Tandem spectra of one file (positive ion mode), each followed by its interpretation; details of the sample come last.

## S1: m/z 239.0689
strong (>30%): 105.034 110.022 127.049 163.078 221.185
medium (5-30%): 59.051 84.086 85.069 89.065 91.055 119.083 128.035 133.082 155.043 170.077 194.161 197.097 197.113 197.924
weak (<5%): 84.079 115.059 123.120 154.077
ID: By mass alone: 91.055 C7H7+. Formula: undetermined. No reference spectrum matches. RT 66 s.

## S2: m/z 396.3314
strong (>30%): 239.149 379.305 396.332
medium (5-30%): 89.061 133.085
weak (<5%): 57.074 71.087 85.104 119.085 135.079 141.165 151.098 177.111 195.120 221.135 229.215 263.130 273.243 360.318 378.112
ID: [M+NH4]+ of C20H42O6; a weak lead is 2-[2-[2-[2-(2-decoxyethoxy)ethoxy]ethoxy]ethoxy]ethanol, CCCCCCCCCCOCCOCCOCCOCCOCCO or something close to it. Likely class: Organooxygen compounds. RT 67 s.
Fragment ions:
133.085 C6H13O3+
177.111 C8H17O4+
239.149 C10H23O6+
379.305 C20H43O6+ loss of NH3
396.332 C20H46NO6+ (precursor)
Chance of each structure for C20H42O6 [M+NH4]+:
2-[2-[2-[2-(2-decoxyethoxy)ethoxy]ethoxy]ethoxy]ethanol, CCCCCCCCCCOCCOCCOCCOCCOCCO, p=35%
CC(C)CCCCCCCOCCOCCOCCOCCOCCO, p=11%
CCCCCCC(C)CCOCCOCCOCCOCCOCCO, p=5%
CCCCC(C)CCCCOCCOCCOCCOCCOCCO, p=5%
CCCCCCCC(C)COCCOCCOCCOCCOCCO, p=5%
none of these, p=39%

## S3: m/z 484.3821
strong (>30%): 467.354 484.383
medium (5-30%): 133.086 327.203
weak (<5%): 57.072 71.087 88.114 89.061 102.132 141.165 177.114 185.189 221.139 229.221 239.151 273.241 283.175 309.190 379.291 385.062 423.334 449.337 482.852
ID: Neutral losses: NH3 to 467.354. By mass alone: 133.086 C6H13O3+. Formula: undetermined. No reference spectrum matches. RT 68 s.

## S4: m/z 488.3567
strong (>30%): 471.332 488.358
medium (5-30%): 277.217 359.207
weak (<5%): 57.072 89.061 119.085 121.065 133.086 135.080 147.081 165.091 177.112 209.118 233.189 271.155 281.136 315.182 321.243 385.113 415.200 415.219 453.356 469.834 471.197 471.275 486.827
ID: [M+NH4]+ of C26H46O7, probably CC(C)(C)CC(C)(C)c1ccc(OCCOCCOCCOCCOCCOCCO)cc1. Likely class: Benzene and substituted derivatives. RT 68 s.
Fragment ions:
121.065 C8H9O+
165.091 C10H13O2+
209.118 C12H17O3+
233.189 C16H25O+ from *CCOc1ccc(C(C)(C)CC(C)(C)C)cc1
359.207 C18H31O7+ from *c1ccc(OCCOCCOCCOCCOCCOCCO)cc1
471.332 C26H47O7+ loss of NH3
488.358 C26H50NO7+ (precursor)
Chance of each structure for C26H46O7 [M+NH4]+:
CC(C)(C)CC(C)(C)c1ccc(OCCOCCOCCOCCOCCOCCO)cc1, p=78%
none of these, p=22%

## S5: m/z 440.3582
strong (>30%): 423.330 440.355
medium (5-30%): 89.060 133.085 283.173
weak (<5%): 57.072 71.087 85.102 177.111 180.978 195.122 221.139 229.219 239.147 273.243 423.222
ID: [M+NH4]+ of C22H46O7; a weak lead is CCCCCCCCCCOCCOCCOCCOCCOCCOCCO or something close to it. Likely class: Organooxygen compounds. RT 69 s.
Fragment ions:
89.060 C4H9O2+
133.085 C6H13O3+
177.111 C8H17O4+
283.173 C12H27O7+
423.330 C22H47O7+ loss of NH3
440.355 C22H50NO7+ (precursor)
Chance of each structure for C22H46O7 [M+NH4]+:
CCCCCCCCCCOCCOCCOCCOCCOCCOCCO, p=61%
CC(C)CCCCCCCOCCOCCOCCOCCOCCOCCO, p=5%
CCCCCC(CCC)COCCOCCOCCOCCOCCOCCO, p=3%
none of these, p=31%

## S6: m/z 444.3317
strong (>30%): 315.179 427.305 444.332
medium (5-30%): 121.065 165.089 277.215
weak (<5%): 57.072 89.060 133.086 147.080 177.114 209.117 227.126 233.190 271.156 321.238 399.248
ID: [M+NH4]+ of C24H42O6, probably CC(C)(C)CC(C)(C)c1ccc(OCCOCCOCCOCCOCCO)cc1. Likely class: Benzene and substituted derivatives. RT 70 s.
Fragment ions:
121.065 C8H9O+
209.117 C12H17O3+
233.190 C16H25O+ from *CCOc1ccc(C(C)(C)CC(C)(C)C)cc1
315.179 C16H27O6+ from *c1ccc(OCCOCCOCCOCCOCCO)cc1
427.305 C24H43O6+ loss of NH3
444.332 C24H46NO6+ (precursor)
Chance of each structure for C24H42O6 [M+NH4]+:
CC(C)(C)CC(C)(C)c1ccc(OCCOCCOCCOCCOCCO)cc1, p=74%
CCCCCC(C)(C)c1ccc(OCCOCCOCCOCCOCCO)cc1, p=5%
none of these, p=21%

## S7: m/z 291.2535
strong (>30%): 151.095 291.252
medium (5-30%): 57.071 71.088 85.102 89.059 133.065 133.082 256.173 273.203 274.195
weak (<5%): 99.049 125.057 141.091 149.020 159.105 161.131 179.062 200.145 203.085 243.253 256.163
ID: C16H35O4+; most likely C16H34O4 as [M+H]+. No structure assigned. RT 71 s.

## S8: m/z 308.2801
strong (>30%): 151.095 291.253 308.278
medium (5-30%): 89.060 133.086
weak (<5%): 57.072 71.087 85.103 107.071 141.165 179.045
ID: Tentative composition C16H38NO4+. RT 71 s.
Fragment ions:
151.095 C6H15O4+
291.253 C16H35O4+ loss of NH3
308.278 C16H38NO4+ (precursor)
Chance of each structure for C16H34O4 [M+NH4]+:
2-[2-(2-decoxyethoxy)ethoxy]ethanol, CCCCCCCCCCOCCOCCOCCO, p=20%
2-[2-[2-(3-methylnonoxy)ethoxy]ethoxy]ethanol, CCCCCCC(C)CCOCCOCCOCCO, p=4%
2-[2-[2-(8-methylnonoxy)ethoxy]ethoxy]ethanol, CC(C)CCCCCCCOCCOCCOCCO, p=4%
2-[2-[2-(2-methylnonoxy)ethoxy]ethoxy]ethanol, CCCCCCCC(C)COCCOCCOCCO, p=3%
none of these, p=69%

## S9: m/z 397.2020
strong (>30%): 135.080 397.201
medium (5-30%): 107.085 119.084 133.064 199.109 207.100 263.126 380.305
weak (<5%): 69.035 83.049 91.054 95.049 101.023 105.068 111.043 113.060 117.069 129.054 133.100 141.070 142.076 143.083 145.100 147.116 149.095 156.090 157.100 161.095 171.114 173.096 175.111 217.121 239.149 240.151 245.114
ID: Tentative composition C24H29O5+. RT 72 s.
Fragment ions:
95.049 C6H7O+
101.023 C4H5O3+
107.085 C8H11+
111.043 C6H7O2+
129.054 C6H9O3+
133.064 C9H9O+
133.100 C10H13+
135.080 C9H11O+
145.100 C11H13+
149.095 C10H13O+
161.095 C11H13O+
173.096 C12H13O+
263.126 C15H19O4+
397.201 C24H29O5+ (precursor)
Chance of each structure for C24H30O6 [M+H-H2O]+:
Dimethyldibenzylidene sorbitol, Cc1ccc(C2OC3COC(c4ccc(C)c(C)c4)OC3C(C(O)CO)O2)cc1C, p=10%
Cc1cc(C)cc(C2OC3COC(c4cc(C)cc(C)c4)OC3C(C(O)CO)O2)c1, p=3%
none of these, p=87%

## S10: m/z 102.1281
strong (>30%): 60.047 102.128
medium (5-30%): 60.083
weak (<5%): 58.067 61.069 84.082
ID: Tentative composition C6H16N+. RT 74 s.

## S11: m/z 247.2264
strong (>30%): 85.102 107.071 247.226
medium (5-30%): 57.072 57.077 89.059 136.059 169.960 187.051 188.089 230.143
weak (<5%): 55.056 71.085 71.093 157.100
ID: C14H31O3+; most likely C14H30O3 as [M+H]+. No structure assigned. A better scan would help confirm this. RT 74 s.
Fragment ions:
107.071 C4H11O3+
247.226 C14H31O3+ (precursor)
Chance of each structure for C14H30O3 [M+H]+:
2-(2-decoxyethoxy)ethanol, CCCCCCCCCCOCCOCCO, p=10%
2-[2-(2-methylnonoxy)ethoxy]ethanol, CCCCCCCC(C)COCCOCCO, p=8%
2-[2-(3-methylnonoxy)ethoxy]ethanol, CCCCCCC(C)CCOCCOCCO, p=6%
2-(2-decan-3-yloxyethoxy)ethanol, CCCCCCCC(CC)OCCOCCO, p=3%
none of these, p=73%

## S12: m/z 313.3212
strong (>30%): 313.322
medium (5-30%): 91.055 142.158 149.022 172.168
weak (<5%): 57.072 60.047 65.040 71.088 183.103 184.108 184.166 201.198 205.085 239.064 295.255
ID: C19H41N2O+; most likely C19H40N2O as [M+H]+. No structure assigned. Likely class: Carboxylic acids and derivatives. RT 74 s.
Fragment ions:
91.055 C7H7+
142.158 C9H20N+
172.168 C10H22NO+
313.322 C19H41N2O+ (precursor)

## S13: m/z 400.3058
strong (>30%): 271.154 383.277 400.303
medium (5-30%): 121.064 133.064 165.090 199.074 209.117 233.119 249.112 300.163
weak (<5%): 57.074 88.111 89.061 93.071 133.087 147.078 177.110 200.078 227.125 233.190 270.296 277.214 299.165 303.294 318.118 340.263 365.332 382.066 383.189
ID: [M+NH4]+ of C22H38O5; best candidate, uncertain: Triton X-45(n=4), CC(C)(C)CC(C)(C)c1ccc(OCCOCCOCCOCCO)cc1. Likely class: Benzene and substituted derivatives. RT 75 s.
Fragment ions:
121.064 C8H9O+
133.064 C9H9O+
165.090 C10H13O2+
209.117 C12H17O3+
271.154 C14H23O5+
383.277 C22H39O5+ loss of NH3
400.303 C22H42NO5+ (precursor)
Chance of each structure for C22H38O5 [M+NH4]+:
Triton X-45(n=4), CC(C)(C)CC(C)(C)c1ccc(OCCOCCOCCOCCO)cc1, p=68%
CCCCCC(C)(C)c1ccc(OCCOCCOCCOCCO)cc1, p=3%
none of these, p=29%

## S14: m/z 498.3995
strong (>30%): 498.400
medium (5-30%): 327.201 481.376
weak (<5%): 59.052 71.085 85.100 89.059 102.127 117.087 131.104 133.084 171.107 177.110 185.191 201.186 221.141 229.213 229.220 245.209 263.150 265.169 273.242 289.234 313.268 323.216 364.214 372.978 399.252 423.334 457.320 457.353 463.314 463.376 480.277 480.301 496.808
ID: Ion formula C25H56NO8+; adduct and structure open. A better scan would help confirm this. RT 75 s.

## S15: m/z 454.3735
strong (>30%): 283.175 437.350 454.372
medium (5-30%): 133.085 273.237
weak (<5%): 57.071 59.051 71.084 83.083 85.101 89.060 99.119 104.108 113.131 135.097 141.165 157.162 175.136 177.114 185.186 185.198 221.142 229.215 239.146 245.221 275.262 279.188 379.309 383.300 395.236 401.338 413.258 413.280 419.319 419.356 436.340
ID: Ion formula C23H52NO7+; adduct and structure open. A better scan would help confirm this. RT 78 s.

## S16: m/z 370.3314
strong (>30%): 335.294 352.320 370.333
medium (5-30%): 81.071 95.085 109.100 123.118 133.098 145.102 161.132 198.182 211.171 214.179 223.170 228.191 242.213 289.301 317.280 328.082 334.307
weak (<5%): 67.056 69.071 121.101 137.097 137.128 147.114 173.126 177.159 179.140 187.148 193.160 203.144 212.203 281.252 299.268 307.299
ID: C22H44NO3+; most likely C22H43NO3 as [M+H]+. No structure assigned. RT 79 s.
Fragment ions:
81.071 C6H9+
95.085 C7H11+
109.100 C8H13+
121.101 C9H13+
123.118 C9H15+
145.102 C11H13+
161.132 C12H17+
203.144 C14H19O+
214.179 C12H24NO2+
335.294 C22H39O2+ loss of H2O + NH3
352.320 C22H42NO2+ loss of H2O
370.333 C22H44NO3+ (precursor)

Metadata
Organism: Homo sapiens
Dose: 200 uM
Treatment: BSA-oleic acid
Strain: HuH-7_Lok
Time: 24 hours
Medium: delipidated serum DMEM
Method: positive mode QTOF
Genotype: mock
Material: cells
Study: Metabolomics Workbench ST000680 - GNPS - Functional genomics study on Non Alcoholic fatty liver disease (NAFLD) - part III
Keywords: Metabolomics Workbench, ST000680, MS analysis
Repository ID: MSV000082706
